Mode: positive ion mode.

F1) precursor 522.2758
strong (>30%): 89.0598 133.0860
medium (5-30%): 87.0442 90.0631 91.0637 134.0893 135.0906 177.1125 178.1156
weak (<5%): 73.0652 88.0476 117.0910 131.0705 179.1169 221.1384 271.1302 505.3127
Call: Fragments with one fitting formula: 89.0598 C4H9O2+, 87.0442 C4H7O2+. Often a marker: 89.0598 (polyethylene glycol unit); isomers are possible. tR 2.9 min.

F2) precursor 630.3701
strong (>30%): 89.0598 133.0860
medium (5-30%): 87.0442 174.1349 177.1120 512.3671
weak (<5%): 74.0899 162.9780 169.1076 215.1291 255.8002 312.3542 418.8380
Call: Main product ions: 89.0598 C4H9O2+, 87.0442 C4H7O2+. Tentative composition C28H56NO14+. tR 3.9 min.

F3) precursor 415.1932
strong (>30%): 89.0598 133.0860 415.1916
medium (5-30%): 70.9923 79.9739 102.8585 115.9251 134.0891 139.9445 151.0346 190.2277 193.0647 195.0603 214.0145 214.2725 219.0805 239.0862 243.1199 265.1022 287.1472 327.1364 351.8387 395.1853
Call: Fragments with one fitting formula: 89.0598 C4H9O2+. Often a marker: 89.0598 (polyethylene glycol unit); isomers are possible. tR 2.5 min.

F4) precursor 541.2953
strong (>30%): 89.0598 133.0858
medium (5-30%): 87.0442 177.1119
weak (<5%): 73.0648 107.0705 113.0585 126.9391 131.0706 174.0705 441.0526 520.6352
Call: Fragments with one fitting formula: 89.0598 C4H9O2+, 87.0442 C4H7O2+. Often a marker: 89.0598 (polyethylene glycol unit); isomers are possible. tR 3.4 min.

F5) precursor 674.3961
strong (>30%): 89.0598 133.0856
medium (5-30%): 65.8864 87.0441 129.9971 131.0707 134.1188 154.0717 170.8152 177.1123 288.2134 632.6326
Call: Tentative composition C28H61NNaO15+. Another ion of the same compound would help confirm this. tR 4.0 min.

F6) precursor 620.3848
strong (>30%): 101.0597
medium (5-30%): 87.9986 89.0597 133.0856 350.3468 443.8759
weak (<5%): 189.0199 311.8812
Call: Fragments: 101.0597 C5H9O2+, 89.0597 C4H9O2+. Tentatively CCOC(=O)CCOCCOCCOCCOCCOCCOCCOCCOCCOCCOCCOCCO (C27H54O14, [M+NH4]+). tR 3.7 min.
Chance of each structure for C27H54O14 [M+NH4]+: 50% CCOC(=O)CCOCCOCCOCCOCCOCCOCCOCCOCCOCCOCCOCCO; 3% CCC(=O)OCCOCCOCCOCCOCCOCCOCCOCCOCCOCCOCCOCCO (in silico); 47% other

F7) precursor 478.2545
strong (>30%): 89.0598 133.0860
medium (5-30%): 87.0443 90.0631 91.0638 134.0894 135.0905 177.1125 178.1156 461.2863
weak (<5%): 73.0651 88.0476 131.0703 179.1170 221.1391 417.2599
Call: Fragments with one fitting formula: 89.0598 C4H9O2+, 87.0443 C4H7O2+. Often a marker: 89.0598 (polyethylene glycol unit); isomers are possible. Candidate ion formulas, none certain: C24H36N3O7+ 0.15. tR 2.8 min.

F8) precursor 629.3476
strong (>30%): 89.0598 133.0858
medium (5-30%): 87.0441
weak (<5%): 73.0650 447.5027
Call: Fragments with one fitting formula: 89.0598 C4H9O2+, 87.0441 C4H7O2+. Often a marker: 89.0598 (polyethylene glycol unit); isomers are possible. tR 3.5 min.

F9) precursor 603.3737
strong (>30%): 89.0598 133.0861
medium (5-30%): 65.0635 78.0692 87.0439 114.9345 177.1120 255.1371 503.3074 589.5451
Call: Fragments with one fitting formula: 89.0598 C4H9O2+, 87.0439 C4H7O2+. Often a marker: 89.0598 (polyethylene glycol unit); isomers are possible. tR 3.1 min.

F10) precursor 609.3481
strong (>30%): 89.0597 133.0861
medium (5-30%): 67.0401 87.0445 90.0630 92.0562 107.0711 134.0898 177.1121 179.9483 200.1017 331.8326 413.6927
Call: Fragments with one fitting formula: 89.0597 C4H9O2+, 87.0445 C4H7O2+. Often a marker: 89.0597 (polyethylene glycol unit); isomers are possible. tR 3.9 min.

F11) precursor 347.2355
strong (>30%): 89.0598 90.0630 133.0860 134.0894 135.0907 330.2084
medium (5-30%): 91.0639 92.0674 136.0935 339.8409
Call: Neutral losses: NH3 to 330.2084. Fragments with one fitting formula: 89.0598 C4H9O2+. Often a marker: 89.0598 (polyethylene glycol unit); isomers are possible. tR 2.2 min.

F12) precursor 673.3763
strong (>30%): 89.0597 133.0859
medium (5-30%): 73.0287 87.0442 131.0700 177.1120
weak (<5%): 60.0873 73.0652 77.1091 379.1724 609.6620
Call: Fragments with one fitting formula: 131.0700 C6H11O3+, 89.0597 C4H9O2+, 87.0442 C4H7O2+, 73.0287 C3H5O2+. Often a marker: 89.0597 (polyethylene glycol unit); isomers are possible. Candidate ion formulas, none certain: C38H57O8S+ 0.51; C32H58NaO13+ 0.28. The first would be C38H56O8S as [M+H]+. tR 3.5 min.

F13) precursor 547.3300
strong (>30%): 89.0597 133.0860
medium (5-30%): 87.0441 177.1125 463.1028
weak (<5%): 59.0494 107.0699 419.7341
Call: Fragment formulas: 177.1125 C8H17O4+, 89.0597 C4H9O2+, 87.0441 C4H7O2+. [M+H]+ of C24H50O13, probably dodecaethylene glycol, OCCOCCOCCOCCOCCOCCOCCOCCOCCOCCOCCOCCO. Likely class: Organooxygen compounds. tR 4.1 min.
Chance of each structure for C24H50O13 [M+H]+: 84% dodecaethylene glycol, OCCOCCOCCOCCOCCOCCOCCOCCOCCOCCOCCOCCO; 16% other

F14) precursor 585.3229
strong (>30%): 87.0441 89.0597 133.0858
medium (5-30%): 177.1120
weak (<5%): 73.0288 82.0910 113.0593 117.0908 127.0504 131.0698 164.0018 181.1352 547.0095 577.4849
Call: Fragments with one fitting formula: 89.0597 C4H9O2+, 87.0441 C4H7O2+. Often a marker: 89.0597 (polyethylene glycol unit); isomers are possible. Candidate ion formulas, none certain: C25H49N2O13+ 0.25. tR 3.5 min.

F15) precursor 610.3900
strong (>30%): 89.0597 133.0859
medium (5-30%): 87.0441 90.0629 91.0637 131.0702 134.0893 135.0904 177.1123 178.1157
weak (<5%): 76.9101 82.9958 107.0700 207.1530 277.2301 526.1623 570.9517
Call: Tentatively HO-PEG13-OH, OCCOCCOCCOCCOCCOCCOCCOCCOCCOCCOCCOCCOCCO (C26H54O14, [M+NH4]+). What was isolated is the M+2 isotope of that ion. tR 3.4 min.

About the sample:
Source given for the study: environmental samples
Mass spectrometer: Q Exactive
Sample: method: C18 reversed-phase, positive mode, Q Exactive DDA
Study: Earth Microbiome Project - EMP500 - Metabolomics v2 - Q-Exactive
